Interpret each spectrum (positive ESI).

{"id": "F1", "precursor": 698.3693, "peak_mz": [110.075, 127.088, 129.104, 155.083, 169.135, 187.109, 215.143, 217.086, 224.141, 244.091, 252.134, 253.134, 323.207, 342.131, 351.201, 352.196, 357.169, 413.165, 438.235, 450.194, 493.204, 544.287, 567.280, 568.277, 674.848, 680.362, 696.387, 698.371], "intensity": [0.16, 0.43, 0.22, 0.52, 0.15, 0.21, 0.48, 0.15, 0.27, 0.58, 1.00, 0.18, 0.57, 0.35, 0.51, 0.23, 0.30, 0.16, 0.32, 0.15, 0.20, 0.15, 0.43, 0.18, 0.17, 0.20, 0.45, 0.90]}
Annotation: Mass differences fit H2O to 680.362. Ion formula probably C31H52N7O11+. This scan alone may not settle the call. Estimated probability 0.74. It comes off at 199 s.

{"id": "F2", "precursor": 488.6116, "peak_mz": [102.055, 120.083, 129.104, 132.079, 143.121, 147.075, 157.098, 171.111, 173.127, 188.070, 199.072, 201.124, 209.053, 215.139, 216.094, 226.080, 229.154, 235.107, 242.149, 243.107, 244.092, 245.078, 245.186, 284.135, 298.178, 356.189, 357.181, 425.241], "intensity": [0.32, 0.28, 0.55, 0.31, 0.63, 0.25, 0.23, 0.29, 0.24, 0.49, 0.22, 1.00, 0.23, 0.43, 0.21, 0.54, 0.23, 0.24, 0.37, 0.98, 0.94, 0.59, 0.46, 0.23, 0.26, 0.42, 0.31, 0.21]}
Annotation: Small ions: 147.075 C5H11N2O3+, 102.055 C4H8NO2+. No confident formula. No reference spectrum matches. It comes off at 201 s.

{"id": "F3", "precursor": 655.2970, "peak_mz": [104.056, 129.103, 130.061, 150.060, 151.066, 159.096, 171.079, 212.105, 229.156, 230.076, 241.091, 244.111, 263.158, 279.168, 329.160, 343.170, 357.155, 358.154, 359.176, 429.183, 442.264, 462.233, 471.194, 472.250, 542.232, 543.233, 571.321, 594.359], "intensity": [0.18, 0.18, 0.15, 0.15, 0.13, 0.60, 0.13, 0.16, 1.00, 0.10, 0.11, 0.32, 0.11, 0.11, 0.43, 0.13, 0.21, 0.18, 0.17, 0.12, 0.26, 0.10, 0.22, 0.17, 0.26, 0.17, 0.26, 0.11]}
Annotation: No confident formula. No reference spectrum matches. It comes off at 285 s.

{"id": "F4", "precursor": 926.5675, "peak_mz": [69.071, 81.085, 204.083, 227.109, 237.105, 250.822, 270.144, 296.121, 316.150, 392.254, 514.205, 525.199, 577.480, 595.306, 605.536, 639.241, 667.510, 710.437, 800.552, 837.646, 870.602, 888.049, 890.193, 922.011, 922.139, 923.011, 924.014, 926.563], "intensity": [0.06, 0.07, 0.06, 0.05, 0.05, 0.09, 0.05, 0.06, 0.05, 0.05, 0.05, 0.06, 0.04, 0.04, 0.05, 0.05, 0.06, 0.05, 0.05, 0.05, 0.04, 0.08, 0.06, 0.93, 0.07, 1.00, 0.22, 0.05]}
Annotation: Ion formula probably C47H86NNaO13P+. Another ion of the same compound would help confirm this. Much of the strong signal is not assigned to this ion. It comes off at 489 s.

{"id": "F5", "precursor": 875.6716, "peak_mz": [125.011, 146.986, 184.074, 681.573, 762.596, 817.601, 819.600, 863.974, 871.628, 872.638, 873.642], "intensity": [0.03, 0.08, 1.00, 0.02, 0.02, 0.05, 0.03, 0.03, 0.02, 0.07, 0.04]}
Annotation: Tentatively the lipid PC O-44:7 (C52H92NO7P, [M+H]+). The selected precursor is its M+1 isotope peak. Estimated probability 0.64. It comes off at 628 s.

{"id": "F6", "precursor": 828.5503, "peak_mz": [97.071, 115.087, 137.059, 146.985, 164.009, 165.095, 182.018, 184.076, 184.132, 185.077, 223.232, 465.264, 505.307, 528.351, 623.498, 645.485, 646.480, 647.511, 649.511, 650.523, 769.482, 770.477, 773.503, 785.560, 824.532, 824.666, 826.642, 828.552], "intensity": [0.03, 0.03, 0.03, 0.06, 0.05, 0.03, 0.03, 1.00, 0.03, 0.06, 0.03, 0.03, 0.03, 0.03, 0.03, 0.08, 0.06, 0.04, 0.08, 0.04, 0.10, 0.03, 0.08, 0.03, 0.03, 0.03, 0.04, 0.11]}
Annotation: Fragment formulas: 773.503 C43H75NaO8P+, 769.482 C43H71NaO8P+, 184.076 C12H10NO+, 164.009 C2H8NNaO4P+, 146.985 C4H4O4P+. Ion formula probably C46H80NNaO8P+. Class: Glycerophospholipids. Estimated probability 0.85. It comes off at 712 s.

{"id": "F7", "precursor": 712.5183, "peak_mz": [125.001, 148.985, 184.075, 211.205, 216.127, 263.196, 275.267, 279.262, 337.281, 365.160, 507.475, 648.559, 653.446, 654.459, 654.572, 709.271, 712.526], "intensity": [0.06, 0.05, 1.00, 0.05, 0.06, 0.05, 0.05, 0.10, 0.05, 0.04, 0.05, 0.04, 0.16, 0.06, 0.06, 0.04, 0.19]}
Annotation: Mass differences fit C3H9N to 653.446. Ion formula probably C40H75NO7P+. This scan alone may not settle the call. Estimated probability 0.60. It comes off at 732 s.

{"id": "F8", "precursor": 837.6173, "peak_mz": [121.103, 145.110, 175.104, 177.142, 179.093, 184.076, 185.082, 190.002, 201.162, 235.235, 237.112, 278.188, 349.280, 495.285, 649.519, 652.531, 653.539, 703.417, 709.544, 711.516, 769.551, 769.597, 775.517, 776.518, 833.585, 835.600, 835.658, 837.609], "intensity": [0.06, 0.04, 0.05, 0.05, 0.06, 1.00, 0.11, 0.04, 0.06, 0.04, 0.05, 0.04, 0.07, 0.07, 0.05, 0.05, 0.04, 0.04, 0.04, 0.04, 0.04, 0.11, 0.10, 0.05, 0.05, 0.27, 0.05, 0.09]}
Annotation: Ion C47H86N2O8P+, likely [M+NH4]+ of C47H82NO8P; structure open. This scan alone may not settle the call. Estimated probability 0.72. It comes off at 783 s.

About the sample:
Organism: Homo sapiens
MS platform: maXis
Study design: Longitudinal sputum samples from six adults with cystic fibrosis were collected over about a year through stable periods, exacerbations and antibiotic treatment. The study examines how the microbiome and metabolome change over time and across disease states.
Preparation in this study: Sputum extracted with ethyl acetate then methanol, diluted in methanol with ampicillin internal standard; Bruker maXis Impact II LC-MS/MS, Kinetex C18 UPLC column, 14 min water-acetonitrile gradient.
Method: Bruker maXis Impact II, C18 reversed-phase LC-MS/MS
Clinical group: cystic fibrosis
Material: sputum
Extract: ethyl acetate and methanol
Title: Longitudinal CF Sputum Samples
